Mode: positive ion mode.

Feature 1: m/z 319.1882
high: 319.189 [C17H28NaO4+ (precursor)]
mid: 95.086 [C7H11+], 107.086 [C8H11+], 301.217
low: 67.055 [C5H7+], 69.070 [C5H9+], 71.086 [C5H11+], 81.070 [C6H9+], 93.070 [C7H9+], 99.080 [C6H11O+], 105.070 [C8H9+], 109.065 [C7H9O+], 109.101 [C8H13+], 111.080 [C7H11O+], 119.086 [C9H11+], 121.101 [C9H13+], 123.081 [C8H11O+], 125.096 [C8H13O+], 131.086 [C10H11+], 133.101 [C10H13+], 135.117 [C10H15+], 143.086 [C11H11+], 145.101 [C11H13+], 147.081 [C10H11O+], 147.117 [C11H15+], 149.096 [C10H13O+], 157.102 [C12H13+], 161.096 [C11H13O+], 163.112 [C11H15O+], 171.117 [C13H15+], 173.133 [C13H17+], 177.127 [C12H17O+], 209.133 [C16H17+], 223.149 [C17H19+ (loss of H9NaO4)], 283.205, 301.180
Annotation: The ion is C17H28NaO4+. This ion alone may not settle the call. Confidence 0.91. Retention time: 4.6 min.

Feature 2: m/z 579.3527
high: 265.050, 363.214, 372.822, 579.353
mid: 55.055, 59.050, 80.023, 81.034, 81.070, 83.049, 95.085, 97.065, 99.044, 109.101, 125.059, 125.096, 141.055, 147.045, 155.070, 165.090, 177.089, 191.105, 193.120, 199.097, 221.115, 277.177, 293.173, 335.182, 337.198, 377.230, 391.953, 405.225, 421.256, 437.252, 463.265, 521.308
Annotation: Small ions: 155.070 C8H11O3+, 141.055 C7H9O3+, 125.096 C8H13O+, 125.059 C7H9O2+, 109.101 C8H13+, 99.044 C5H7O2+, 97.065 C6H9O+, 95.085 C7H11+, 83.049 C5H7O+, 81.070 C6H9+, 81.034 C5H5O+, 59.050 C3H7O+, 55.055 C4H7+. Retention time: 4.6 min.

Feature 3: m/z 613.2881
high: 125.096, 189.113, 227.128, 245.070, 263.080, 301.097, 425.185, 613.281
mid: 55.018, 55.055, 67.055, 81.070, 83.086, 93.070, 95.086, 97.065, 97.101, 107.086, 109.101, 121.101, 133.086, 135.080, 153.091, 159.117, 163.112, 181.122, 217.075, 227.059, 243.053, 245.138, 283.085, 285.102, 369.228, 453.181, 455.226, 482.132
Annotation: Small ions: 163.112 C11H15O+, 159.117 C12H15+, 133.086 C6H13O3+, 125.096 C8H13O+, 121.101 C9H13+, 109.101 C8H13+, 107.086 C8H11+, 97.101 C7H13+, 97.065 C6H9O+, 95.086 C7H11+, 93.070 C7H9+, 83.086 C6H11+, 81.070 C6H9+, 67.055 C5H7+, 55.018 C3H3O+. Retention time: 4.7 min.

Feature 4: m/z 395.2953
high: 143.086 [C11H11+], 145.101 [C11H13+], 155.070, 169.101 [C13H13+], 295.205 [C21H27O+], 313.216 [C21H29O2+ (loss of C6H10)], 377.283 [C27H37O+ (loss of H2O)], 395.293 [C27H39O2+ (precursor)]
mid: 81.070 [C6H9+], 83.086 [C6H11+], 93.070 [C7H9+], 95.049 [C6H7O+], 95.086 [C7H11+], 97.101 [C7H13+], 99.044 [C5H7O2+], 107.086 [C8H11+], 109.101 [C8H13+], 121.101 [C9H13+], 125.060 [C7H9O2+], 125.096 [C8H13O+], 131.086 [C10H11+], 137.060 [C8H9O2+], 157.101 [C12H13+], 159.117 [C12H15+], 171.117 [C13H15+], 183.117 [C14H15+], 195.116 [C15H15+], 197.133 [C15H17+], 211.149 [C16H19+], 215.091, 223.149 [C17H19+], 225.164 [C17H21+], 251.179 [C19H23+], 287.199, 335.145, 339.233 [C23H31O2+ (loss of C4H8)]
Annotation: The ion is C27H39O2+. A better scan would help confirm this. Confidence 0.90. Retention time: 4.7 min.

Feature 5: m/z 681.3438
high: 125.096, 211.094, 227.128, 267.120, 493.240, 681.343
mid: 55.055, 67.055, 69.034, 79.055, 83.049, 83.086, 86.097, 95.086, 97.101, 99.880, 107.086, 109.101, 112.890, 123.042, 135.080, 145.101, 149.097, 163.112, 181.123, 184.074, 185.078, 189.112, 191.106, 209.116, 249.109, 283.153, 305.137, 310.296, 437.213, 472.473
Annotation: Small ions: 163.112 C11H15O+, 145.101 C11H13+, 135.080 C9H11O+, 125.096 C8H13O+, 109.101 C8H13+, 107.086 C8H11+, 97.101 C7H13+, 95.086 C7H11+, 86.097 C5H12N+, 83.086 C6H11+, 83.049 C5H7O+, 79.055 C6H7+, 69.034 C4H5O+, 67.055 C5H7+, 55.055 C4H7+. Retention time: 4.7 min.

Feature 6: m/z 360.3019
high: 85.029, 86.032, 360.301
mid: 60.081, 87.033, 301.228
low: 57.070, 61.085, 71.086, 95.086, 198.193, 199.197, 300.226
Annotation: Tentative composition C20H40NO4+. The selected precursor is its M+2 isotope peak. Confidence 0.81. Retention time: 4.8 min.

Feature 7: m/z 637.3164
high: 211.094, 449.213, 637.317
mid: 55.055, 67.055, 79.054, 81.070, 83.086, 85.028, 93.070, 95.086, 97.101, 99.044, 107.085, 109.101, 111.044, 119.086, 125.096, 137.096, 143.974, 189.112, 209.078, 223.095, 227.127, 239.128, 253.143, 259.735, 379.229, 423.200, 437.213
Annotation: Small ions: 137.096 C9H13O+, 125.096 C8H13O+, 119.086 C9H11+, 111.044 C6H7O2+, 109.101 C8H13+, 107.085 C8H11+, 99.044 C5H7O2+, 97.101 C7H13+, 95.086 C7H11+, 93.070 C7H9+, 85.028 C4H5O2+, 83.086 C6H11+, 81.070 C6H9+, 79.054 C6H7+, 67.055 C5H7+, 55.055 C4H7+. Retention time: 4.8 min.

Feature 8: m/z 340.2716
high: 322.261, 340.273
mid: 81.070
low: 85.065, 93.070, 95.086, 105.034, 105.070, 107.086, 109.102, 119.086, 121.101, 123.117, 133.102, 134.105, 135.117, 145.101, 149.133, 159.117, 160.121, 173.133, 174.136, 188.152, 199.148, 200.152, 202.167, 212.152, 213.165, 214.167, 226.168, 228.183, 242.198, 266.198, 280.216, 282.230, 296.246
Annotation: Precursor loses H2O to 322.261. Small ions: 159.117 C12H15+, 145.101 C11H13+, 135.117 C10H15+, 107.086 C8H11+, 95.086 C7H11+, 93.070 C7H9+, 85.065 C5H9O+, 81.070 C6H9+. Retention time: 4.8 min.

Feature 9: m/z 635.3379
high: 249.110 [C12H18NaO4+], 336.123, 337.126 [C15H22NaO7+], 447.236 [C23H36NaO7+], 635.340 [C32H52NaO11+ (precursor)]
mid: 79.055 [C6H7+], 81.070 [C6H9+], 83.086 [C6H11+], 95.049 [C6H7O+], 95.086 [C7H11+], 97.101 [C7H13+], 107.086 [C8H11+], 119.086 [C9H11+], 123.042 [C5H8NaO2+], 123.080 [C8H11O+], 125.096 [C8H13O+], 163.112 [C11H15O+], 183.100 [C8H16NaO3+], 189.112 [C9H17O4+], 209.079 [C9H14NaO4+], 211.094 [C9H16NaO4+], 227.128 [C12H19O4+], 409.220 [C20H34NaO7+], 475.228
low: 55.055 [C4H7+], 93.070 [C7H9+], 105.034 [C7H5O+], 109.101 [C8H13+], 140.061
Annotation: Tentative composition C32H52NaO11+. This ion alone may not settle the call. Confidence 0.58. Retention time: 5.0 min.

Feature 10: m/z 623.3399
high: 209.115 [C10H18NaO3+], 211.094 [C9H16NaO4+], 227.128 [C12H19O4+], 336.124, 337.126 [C15H22NaO7+], 435.234 [C22H36NaO7+], 623.339 [C31H52NaO11+ (precursor)]
mid: 55.055 [C4H7+], 67.055 [C5H7+], 78.073, 79.054 [C6H7+], 81.070 [C6H9+], 83.049 [C5H7O+], 83.086 [C6H11+], 91.055 [C7H7+], 93.070 [C7H9+], 95.086 [C7H11+], 97.101 [C7H13+], 107.086 [C8H11+], 109.101 [C8H13+], 119.086 [C9H11+], 123.117 [C9H15+], 125.097 [C8H13O+], 133.101 [C10H13+], 161.096 [C11H13O+], 173.096 [C12H13O+], 189.112 [C9H17O4+], 290.923, 299.847, 322.104 [C16H18O7+•], 352.082, 383.294 [C26H39O2+], 395.331 [C28H43O+], 437.213 [C21H34NaO8+], 443.352 [C29H47O3+], 546.030
Annotation: Likely formula C31H52O11 ([M+Na]+, ion C31H52NaO11+). A better scan would help confirm this. Confidence 0.76. Retention time: 5.0 min.

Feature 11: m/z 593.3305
high: 123.041 [C5H8NaO2+], 275.126 [C14H20NaO4+], 593.330 [C30H50NaO10+ (precursor)]
mid: 55.055 [C4H7+], 59.050 [C3H7O+], 67.055 [C5H7+], 71.050 [C4H7O+], 81.034 [C5H5O+], 81.070 [C6H9+], 83.049 [C5H7O+], 83.086 [C6H11+], 89.060 [C4H9O2+], 93.070 [C7H9+], 95.049 [C6H7O+], 95.086 [C7H11+], 97.101 [C7H13+], 99.044 [C5H7O2+], 107.049 [C7H7O+], 107.086 [C8H11+], 125.096 [C8H13O+], 135.081 [C9H11O+], 153.091 [C9H13O2+], 155.071 [C8H11O3+], 161.058 [C8H10NaO2+], 163.112 [C11H15O+], 193.123 [C12H17O2+], 199.097 [C10H15O4+], 227.128 [C12H19O4+], 239.070 [C15H11O3+], 249.090, 311.128 [C19H19O4+], 331.189 [C18H28NaO4+], 343.164, 344.174, 377.194 [C19H30NaO6+], 575.320 [C30H48NaO9+ (loss of H2O)]
Annotation: Likely formula C30H50O10 ([M+Na]+, ion C30H50NaO10+). This ion alone may not settle the call. Confidence 0.81. Retention time: 5.1 min.

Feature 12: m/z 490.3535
high: 85.029 [C4H5O2+], 490.353 [C29H48NO5+ (precursor)]
mid: 60.081 [C3H10N+], 67.055 [C5H7+], 79.054 [C6H7+], 81.070 [C6H9+], 91.054 [C7H7+], 93.070 [C7H9+], 95.086 [C7H11+], 119.086 [C9H11+], 144.102 [C7H14NO2+]
low: 105.070 [C8H9+], 107.086 [C8H11+], 121.101, 131.086, 133.101 [C10H13+], 145.050 [C6H9O4+]
Annotation: Tentatively the lipid CAR 22:5;O (C29H47NO5, [M+H]+). Confidence 0.51. Retention time: 5.1 min.

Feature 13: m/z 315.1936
high: 315.193 [C18H28NaO3+ (precursor)]
mid: 81.070 [C6H9+], 95.086 [C7H11+], 97.101 [C7H13+], 99.080 [C6H11O+], 149.060 [C9H9O2+]
low: 55.055 [C4H7+], 57.034 [C3H5O+], 57.070 [C4H9+], 59.050 [C3H7O+], 67.055 [C5H7+], 69.070 [C5H9+], 71.050 [C4H7O+], 71.086 [C5H11+], 73.065 [C4H9O+], 79.055 [C6H7+], 83.086 [C6H11+], 85.101 [C6H13+], 93.070 [C7H9+], 97.065 [C6H9O+], 107.086 [C8H11+], 109.029 [C6H5O2+], 109.101 [C8H13+], 121.101 [C9H13+], 123.117 [C9H15+], 125.060 [C7H9O2+], 125.096 [C8H13O+], 131.881, 133.102, 135.117 [C10H15+], 137.096 [C9H13O+], 145.101 [C11H13+], 159.117 [C12H15+], 191.107 [C12H15O2+], 261.220, 279.232
Annotation: Tentative composition C18H28NaO3+. This ion alone may not settle the call. Confidence 0.71. Retention time: 5.2 min.

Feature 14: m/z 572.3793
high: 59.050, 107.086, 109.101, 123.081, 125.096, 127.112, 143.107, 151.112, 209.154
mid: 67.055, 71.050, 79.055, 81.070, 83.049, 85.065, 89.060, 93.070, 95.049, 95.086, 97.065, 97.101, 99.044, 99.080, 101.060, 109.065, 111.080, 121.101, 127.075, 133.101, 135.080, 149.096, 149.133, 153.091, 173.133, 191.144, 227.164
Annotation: Formula candidates: C30H54NO9+ 0.82. Under C30H54NO9+: fragment formulas: 227.164 C13H23O3+, 209.154 C13H21O2+, 191.144 C13H19O+, 173.133 C13H17+, 153.091 C9H13O2+, 151.112 C10H15O+, 149.133 C11H17+, 149.096 C10H13O+, 143.107 C8H15O2+, 135.080 C9H11O+, 133.101 C10H13+, 127.112 C8H15O+, 127.075 C7H11O2+, 125.096 C8H13O+, 123.081 C8H11O+, 121.101 C9H13+, 111.080 C7H11O+, 109.101 C8H13+, 109.065 C7H9O+, 107.086 C8H11+, 101.060 C5H9O2+, 99.080 C6H11O+, 99.044 C5H7O2+, 97.101 C7H13+, 97.065 C6H9O+, 95.086 C7H11+, 95.049 C6H7O+, 93.070 C7H9+, 89.060 C4H9O2+, 85.065 C5H9O+, 83.049 C5H7O+, 81.070 C6H9+, 79.055 C6H7+, 71.050 C4H7O+, 67.055 C5H7+, 59.050 C3H7O+. Retention time: 5.2 min.

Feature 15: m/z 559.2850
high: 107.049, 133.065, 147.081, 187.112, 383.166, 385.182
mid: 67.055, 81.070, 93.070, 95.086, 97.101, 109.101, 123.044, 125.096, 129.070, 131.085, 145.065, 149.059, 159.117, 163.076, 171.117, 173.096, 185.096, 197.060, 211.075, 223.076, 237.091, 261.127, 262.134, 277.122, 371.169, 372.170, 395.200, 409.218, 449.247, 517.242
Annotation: Small ions: 171.117 C13H15+, 159.117 C12H15+, 131.085 C10H11+, 129.070 C10H9+, 125.096 C8H13O+, 123.044 C7H7O2+, 109.101 C8H13+, 107.049 C7H7O+, 97.101 C7H13+, 95.086 C7H11+, 93.070 C7H9+, 81.070 C6H9+, 67.055 C5H7+. Retention time: 5.2 min.

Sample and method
Source: Homo sapiens
MS platform: Q Exactive
Preparation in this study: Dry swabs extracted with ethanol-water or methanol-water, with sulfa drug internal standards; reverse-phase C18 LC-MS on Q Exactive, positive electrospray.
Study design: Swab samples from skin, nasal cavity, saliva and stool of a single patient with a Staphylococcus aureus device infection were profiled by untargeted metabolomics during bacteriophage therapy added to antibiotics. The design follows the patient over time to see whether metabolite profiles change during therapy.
Clinical group: Staphylococcus aureus device infection
Material: feces swab
Extract: ethanol-water (9:1)
Method: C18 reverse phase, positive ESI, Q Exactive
Time: day 9
Treatment: bacteriophage therapy with antibiotics
Dataset: Bacteriophage
